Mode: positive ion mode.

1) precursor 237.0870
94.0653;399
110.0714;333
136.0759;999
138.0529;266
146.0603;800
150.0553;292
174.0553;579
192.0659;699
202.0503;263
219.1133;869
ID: [M+H]+ of C11H12N2O4; best candidate, uncertain: Formylkynurenine, NC(CC(=O)c1ccccc1NC=O)C(=O)O. Estimated probability 0.56. CE 30.
Peak formulas, by exact mass: 94.0653 C6H8N+ loss of C5H5NO4 | 136.0759 C8H10NO+ loss of C3H3NO3 | 146.0603 C9H8NO+ loss of C2H5NO3 | 150.0553 C8H8NO2+ loss of C3H5NO2 | 174.0553 C10H8NO2+ loss of CH5NO2 | 192.0659 C10H10NO3+ loss of CH3NO | 202.0503 C11H8NO3+ loss of H2O + NH3
Ranked candidates for C11H12N2O4 [M+H]+: Formylkynurenine, NC(CC(=O)c1ccccc1NC=O)C(=O)O: 0.56 | 4-(2-aminophenyl)-2-formamido-4-oxobutanoic acid, Nc1ccccc1C(=O)CC(NC=O)C(=O)O: 0.12 | something else: 0.32

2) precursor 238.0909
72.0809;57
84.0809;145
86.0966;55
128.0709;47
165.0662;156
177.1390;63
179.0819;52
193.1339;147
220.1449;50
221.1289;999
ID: Ion formula probably C11H13N2O4+. What was isolated is the M+1 isotope of that ion. CE 30.

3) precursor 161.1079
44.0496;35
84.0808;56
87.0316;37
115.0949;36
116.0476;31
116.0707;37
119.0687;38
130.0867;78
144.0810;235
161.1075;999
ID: Ion C10H13N2+, likely [M+H]+ of C10H12N2; structure open. Estimated probability 0.82. CE 20.
Peak formulas, by exact mass: 44.0496 C2H6N+ loss of C8H7N | 84.0808 C5H10N+ loss of C5H3N | 144.0810 C10H10N+ loss of NH3 | 161.1075 C10H13N2+ (precursor)

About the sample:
Organism: Bacteroides uniformis
MS platform: Thermo Orbitrap Exploris 480
Strain: strain D5
Material: culture supernatant
Medium: tryptic soy broth
Run details: sample source: Human gut bacteria; condition: MECFS
Project: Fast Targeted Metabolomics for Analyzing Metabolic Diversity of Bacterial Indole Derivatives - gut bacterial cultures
